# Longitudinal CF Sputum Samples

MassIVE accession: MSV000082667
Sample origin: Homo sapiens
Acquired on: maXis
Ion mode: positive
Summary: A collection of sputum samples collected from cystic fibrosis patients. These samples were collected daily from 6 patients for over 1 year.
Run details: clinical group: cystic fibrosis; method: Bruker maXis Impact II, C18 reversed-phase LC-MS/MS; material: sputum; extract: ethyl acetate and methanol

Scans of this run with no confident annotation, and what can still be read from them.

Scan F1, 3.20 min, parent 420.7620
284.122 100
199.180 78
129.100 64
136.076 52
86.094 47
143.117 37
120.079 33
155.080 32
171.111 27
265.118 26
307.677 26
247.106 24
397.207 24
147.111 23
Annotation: Fragments with one fitting formula: 143.117 C7H15N2O+, 136.076 C8H10NO+. Commonly read as 136.076 (tyrosine immonium), though other structures fit. No formula scored well. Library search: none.

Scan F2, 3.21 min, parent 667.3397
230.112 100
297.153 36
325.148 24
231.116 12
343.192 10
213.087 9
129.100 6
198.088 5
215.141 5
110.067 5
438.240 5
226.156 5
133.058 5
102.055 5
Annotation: Ion formula probably C29H47N8O10+. (p = 0.54).
Peaks: 102.055 C4H8NO2+ | 213.087 C10H9N6+ | 215.141 C15H19O+ | 226.156 C16H20N+

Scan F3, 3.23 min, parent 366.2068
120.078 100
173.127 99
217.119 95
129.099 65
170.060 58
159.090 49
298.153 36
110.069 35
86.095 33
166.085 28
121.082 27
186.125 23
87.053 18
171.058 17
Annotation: Ion formula probably C14H33NNaO8+. This ion alone may not settle the call.

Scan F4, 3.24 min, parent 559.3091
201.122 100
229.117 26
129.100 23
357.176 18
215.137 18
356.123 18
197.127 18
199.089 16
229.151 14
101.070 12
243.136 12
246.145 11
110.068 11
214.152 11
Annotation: Ion formula probably C24H43N6O9+. This scan alone may not settle the call. (p = 0.56).
Peaks: 101.070 C4H9N2O+ | 129.100 C6H13N2O+ | 197.127 C10H17N2O2+ | 201.122 C9H17N2O3+ | 214.152 C10H20N3O2+ | 215.137 C10H19N2O3+ | 243.136 C16H19O2+

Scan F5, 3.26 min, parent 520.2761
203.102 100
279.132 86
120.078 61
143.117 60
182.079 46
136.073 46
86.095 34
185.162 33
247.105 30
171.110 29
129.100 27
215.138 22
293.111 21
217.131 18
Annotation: Ion formula probably C25H38N5O7+. This scan alone may not settle the call. (p = 0.62).
Peaks: 86.095 C5H12N+ | 129.100 C6H13N2O+ | 143.117 C7H15N2O+ | 182.079 C9H12NO3+ | 203.102 C8H15N2O4+ | 215.138 C10H19N2O3+ | 217.131 C13H17N2O+ | 247.105 C13H15N2O3+ | 279.132 C14H19N2O4+ | 293.111 C14H17N2O5+

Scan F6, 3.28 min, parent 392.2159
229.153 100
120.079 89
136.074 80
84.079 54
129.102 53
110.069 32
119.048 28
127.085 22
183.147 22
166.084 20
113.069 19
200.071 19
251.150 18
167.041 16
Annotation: Likely formula C20H29N3O5 ([M+H]+, ion C20H30N3O5+). (p = 0.80).
Structure candidates for C20H29N3O5 [M+H]+, most likely first: Tyr-Pro-Ile, CCC(C)C(NC(=O)C1CCCN1C(=O)C(N)Cc1ccc(O)cc1)C(=O)O (5%) | Tyr-Ile-Pro, CCC(C)C(NC(=O)C(N)Cc1ccc(O)cc1)C(=O)N1CCCC1C(=O)O (4%) | Tyr-Leu-Pro, CC(C)CC(NC(=O)C(N)Cc1ccc(O)cc1)C(=O)N1CCCC1C(=O)O (3%) | something else (88%)
Peaks: 84.079 C5H10N+ | 110.069 C5H8N3+ | 119.048 C8H7O+ | 127.085 C6H11N2O+ | 129.102 C6H13N2O+ | 136.074 C8H10NO+ | 166.084 C9H12NO2+ | 183.147 C10H19N2O+ | 229.153 C11H21N2O3+ | 251.150 C14H21NO3+•

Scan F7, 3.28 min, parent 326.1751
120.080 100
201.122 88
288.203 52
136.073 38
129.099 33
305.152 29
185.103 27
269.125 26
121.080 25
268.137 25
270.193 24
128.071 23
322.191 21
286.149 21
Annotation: Fragments with one fitting formula: 120.080 C8H10N+. Commonly read as 120.080 (phenylalanine immonium), though other structures fit. No formula scored well. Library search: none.

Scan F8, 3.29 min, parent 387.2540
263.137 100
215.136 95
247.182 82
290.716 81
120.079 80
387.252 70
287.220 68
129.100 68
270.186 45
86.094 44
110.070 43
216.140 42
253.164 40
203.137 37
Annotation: No formula scored well. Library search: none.
